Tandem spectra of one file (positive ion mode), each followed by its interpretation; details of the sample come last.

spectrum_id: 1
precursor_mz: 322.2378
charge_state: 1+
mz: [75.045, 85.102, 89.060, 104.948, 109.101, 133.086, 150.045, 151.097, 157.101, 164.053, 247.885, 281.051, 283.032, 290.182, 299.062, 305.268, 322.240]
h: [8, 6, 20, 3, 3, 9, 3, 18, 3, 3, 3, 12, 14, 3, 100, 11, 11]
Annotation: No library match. Formula: undetermined. Low-mass fragments fit 133.086 C6H13O3+, 89.060 C4H9O2+, 85.102 C6H13+, 75.045 C3H7O2+. Retention 737 s.

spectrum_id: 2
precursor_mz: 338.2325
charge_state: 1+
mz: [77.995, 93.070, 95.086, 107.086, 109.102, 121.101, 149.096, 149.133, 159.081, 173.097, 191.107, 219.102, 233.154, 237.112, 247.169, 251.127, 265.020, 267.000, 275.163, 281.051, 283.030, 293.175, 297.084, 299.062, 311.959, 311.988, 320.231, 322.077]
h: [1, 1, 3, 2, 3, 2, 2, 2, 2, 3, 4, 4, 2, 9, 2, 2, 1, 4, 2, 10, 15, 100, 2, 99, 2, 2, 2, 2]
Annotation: Likely siloxane background ion. Retention 739 s.

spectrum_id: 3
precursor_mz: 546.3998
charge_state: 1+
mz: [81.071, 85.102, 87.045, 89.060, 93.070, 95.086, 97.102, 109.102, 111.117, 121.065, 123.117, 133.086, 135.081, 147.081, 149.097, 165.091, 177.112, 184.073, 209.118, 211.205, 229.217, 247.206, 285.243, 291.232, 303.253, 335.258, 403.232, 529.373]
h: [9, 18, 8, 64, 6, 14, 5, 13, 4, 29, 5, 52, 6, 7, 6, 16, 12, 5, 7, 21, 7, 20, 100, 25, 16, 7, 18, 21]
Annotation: [M+NH4]+ of C29H52O8; a weak lead is CCCCCCCCCc1ccc(OCCOCCOCCOCCOCCOCCOCCO)cc1 or something close to it. Retention 751 s.
Structure candidates for C29H52O8 [M+NH4]+, most likely first: CCCCCCCCCc1ccc(OCCOCCOCCOCCOCCOCCOCCO)cc1: 0.22; CCCCCCC(C)(C)c1ccc(OCCOCCOCCOCCOCCOCCOCCO)cc1: 0.11; CCCCCCCCCc1ccccc1OCCOCCOCCOCCOCCOCCOCCO: 0.05; CCC(C)CCC(CC)c1ccc(OCCOCCOCCOCCOCCOCCOCCO)cc1: 0.04; not listed: 0.58
Fragment ions: 303.253 = C17H35O4+; 285.243 = C17H33O3+; 247.206 = C17H27O+; 229.217 = C14H29O2+; 209.118 = C12H17O3+; 165.091 = C10H13O2+; 149.097 = C10H13O+; 147.081 = C10H11O+; 135.081 = C9H11O+; 123.117 = C9H15+; 121.065 = C8H9O+; 111.117 = C8H15+; 109.102 = C8H13+; 97.102 = C7H13+; 95.086 = C7H11+; 93.070 = C7H9+; 87.045 = C4H7O2+; 85.102 = C6H13+; 81.071 = C6H9+

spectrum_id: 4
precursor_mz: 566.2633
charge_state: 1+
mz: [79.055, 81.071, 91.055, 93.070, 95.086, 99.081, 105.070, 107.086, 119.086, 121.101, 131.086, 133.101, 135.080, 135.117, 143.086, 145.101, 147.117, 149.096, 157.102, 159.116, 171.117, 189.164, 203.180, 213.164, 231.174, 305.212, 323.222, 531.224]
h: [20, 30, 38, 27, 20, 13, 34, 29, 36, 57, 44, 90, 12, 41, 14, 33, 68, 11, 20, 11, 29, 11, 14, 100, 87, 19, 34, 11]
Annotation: A weak lead: SQMG 16:4, C25H40O11S, [M+NH4]+. Retention 752 s.
Fragment ions: 323.222 = C19H31O4+; 305.212 = C19H29O3+; 231.174 = C16H23O+; 213.164 = C16H21+; 203.180 = C15H23+; 189.164 = C14H21+; 171.117 = C13H15+; 159.116 = C12H15+; 157.102 = C12H13+; 149.096 = C10H13O+; 147.117 = C11H15+; 145.101 = C11H13+; 143.086 = C11H11+; 135.117 = C10H15+; 135.080 = C9H11O+; 133.101 = C10H13+; 131.086 = C10H11+; 119.086 = C9H11+; 107.086 = C8H11+; 105.070 = C8H9+; 99.081 = C6H11O+; 95.086 = C7H11+; 93.070 = C7H9+; 91.055 = C7H7+; 81.071 = C6H9+; 79.055 = C6H7+

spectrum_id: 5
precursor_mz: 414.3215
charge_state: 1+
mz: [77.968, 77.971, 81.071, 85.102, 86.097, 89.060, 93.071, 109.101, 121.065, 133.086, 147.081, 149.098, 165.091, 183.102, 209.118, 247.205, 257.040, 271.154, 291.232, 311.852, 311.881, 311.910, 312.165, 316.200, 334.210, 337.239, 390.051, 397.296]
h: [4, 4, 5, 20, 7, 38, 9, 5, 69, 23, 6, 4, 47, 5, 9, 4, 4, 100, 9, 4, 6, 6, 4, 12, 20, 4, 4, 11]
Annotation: Composition C23H44NO5+; not identified further. Retention 753 s.
Fragment ions: 397.296 = C23H41O5+ (NH3 lost); 337.239 = C20H33O4+ (C3H11NO lost); 209.118 = C12H17O3+; 183.102 = C10H15O3+; 165.091 = C10H13O2+; 149.098 = C10H13O+; 147.081 = C10H11O+; 121.065 = C8H9O+; 109.101 = C8H13+; 93.071 = C7H9+; 85.102 = C6H13+; 81.071 = C6H9+

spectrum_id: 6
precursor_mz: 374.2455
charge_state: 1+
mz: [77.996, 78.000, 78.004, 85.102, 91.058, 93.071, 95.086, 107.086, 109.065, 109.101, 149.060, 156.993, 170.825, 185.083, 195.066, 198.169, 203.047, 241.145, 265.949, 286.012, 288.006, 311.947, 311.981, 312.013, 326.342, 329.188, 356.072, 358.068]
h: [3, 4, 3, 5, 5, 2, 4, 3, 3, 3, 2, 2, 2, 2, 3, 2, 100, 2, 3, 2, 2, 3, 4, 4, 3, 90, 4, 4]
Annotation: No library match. Ranked ion formulas (unconfirmed): C19H37NO4P+, score 0.22. Losses from the precursor: C2H7N to 329.188. Low-mass fragments fit 85.102 C6H13+. Retention 757 s.

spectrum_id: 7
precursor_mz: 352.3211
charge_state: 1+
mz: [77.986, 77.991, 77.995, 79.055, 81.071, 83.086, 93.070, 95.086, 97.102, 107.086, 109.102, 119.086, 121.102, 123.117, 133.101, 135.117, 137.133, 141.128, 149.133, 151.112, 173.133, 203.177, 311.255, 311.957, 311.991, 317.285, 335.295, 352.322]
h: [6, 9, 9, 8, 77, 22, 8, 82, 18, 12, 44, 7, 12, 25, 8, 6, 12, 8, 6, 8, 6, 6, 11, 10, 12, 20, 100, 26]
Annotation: A weak lead: FA 22:3, C22H38O2, [M+NH4]+. Retention 763 s.
Fragment ions: 352.322 = precursor; 335.295 = C22H39O2+ (NH3 lost); 317.285 = C22H37O+ (H2O + NH3 lost); 173.133 = C13H17+; 151.112 = C10H15O+; 149.133 = C11H17+; 141.128 = C9H17O+; 137.133 = C10H17+; 135.117 = C10H15+; 133.101 = C10H13+; 123.117 = C9H15+; 119.086 = C9H11+; 109.102 = C8H13+; 107.086 = C8H11+; 97.102 = C7H13+; 95.086 = C7H11+; 93.070 = C7H9+; 83.086 = C6H11+; 81.071 = C6H9+; 79.055 = C6H7+

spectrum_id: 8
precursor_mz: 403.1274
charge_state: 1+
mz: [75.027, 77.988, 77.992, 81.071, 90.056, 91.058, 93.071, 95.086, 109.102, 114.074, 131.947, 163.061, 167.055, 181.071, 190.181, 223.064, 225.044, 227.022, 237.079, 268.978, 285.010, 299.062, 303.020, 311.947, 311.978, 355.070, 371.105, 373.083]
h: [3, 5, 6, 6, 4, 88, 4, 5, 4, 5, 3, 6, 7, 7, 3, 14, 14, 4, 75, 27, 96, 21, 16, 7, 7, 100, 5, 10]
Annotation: Likely siloxane background ion. Retention 769 s.

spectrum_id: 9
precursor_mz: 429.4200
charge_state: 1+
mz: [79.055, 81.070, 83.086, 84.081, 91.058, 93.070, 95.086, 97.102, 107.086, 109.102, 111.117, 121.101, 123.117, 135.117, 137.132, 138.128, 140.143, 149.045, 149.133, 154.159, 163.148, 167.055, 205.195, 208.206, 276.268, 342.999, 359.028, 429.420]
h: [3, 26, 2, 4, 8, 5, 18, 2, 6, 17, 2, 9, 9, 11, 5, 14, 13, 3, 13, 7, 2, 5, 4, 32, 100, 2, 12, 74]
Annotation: Composition C29H53N2+; not identified further. Retention 912 s.
Fragment ions: 429.420 = precursor; 208.206 = C14H26N+; 154.159 = C10H20N+; 149.133 = C11H17+; 140.143 = C9H18N+; 138.128 = C9H16N+; 137.132 = C10H17+; 135.117 = C10H15+; 123.117 = C9H15+; 109.102 = C8H13+; 107.086 = C8H11+; 95.086 = C7H11+; 93.070 = C7H9+; 81.070 = C6H9+

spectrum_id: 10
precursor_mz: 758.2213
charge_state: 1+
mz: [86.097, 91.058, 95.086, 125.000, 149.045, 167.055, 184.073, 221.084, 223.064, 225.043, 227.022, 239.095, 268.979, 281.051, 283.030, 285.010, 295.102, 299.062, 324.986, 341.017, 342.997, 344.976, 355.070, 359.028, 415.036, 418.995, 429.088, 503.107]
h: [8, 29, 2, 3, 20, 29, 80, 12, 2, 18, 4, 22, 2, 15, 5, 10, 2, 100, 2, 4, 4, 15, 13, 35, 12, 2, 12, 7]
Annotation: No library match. Formula: undetermined. Low-mass fragments fit 149.045 C5H9O5+, 86.097 C5H12N+. Retention 913 s.

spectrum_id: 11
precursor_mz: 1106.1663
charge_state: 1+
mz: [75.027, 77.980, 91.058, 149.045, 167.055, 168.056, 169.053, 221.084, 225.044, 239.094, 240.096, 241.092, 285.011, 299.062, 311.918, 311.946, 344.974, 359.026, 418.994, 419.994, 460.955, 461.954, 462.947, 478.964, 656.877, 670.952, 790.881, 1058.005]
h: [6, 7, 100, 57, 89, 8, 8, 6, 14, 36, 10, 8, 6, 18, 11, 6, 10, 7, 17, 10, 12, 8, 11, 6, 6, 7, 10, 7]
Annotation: Likely siloxane background ion. Retention 915 s.

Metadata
Source given for the study: environmental samples
Acquired on: Q Exactive
Preparation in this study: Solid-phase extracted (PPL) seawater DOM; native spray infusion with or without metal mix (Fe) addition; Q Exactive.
Run details: method: native electrospray, Q Exactive; material: surface seawater DOM (PPL extract); treatment: no metal added; setting: California Current Ecosystem surface seawater
Data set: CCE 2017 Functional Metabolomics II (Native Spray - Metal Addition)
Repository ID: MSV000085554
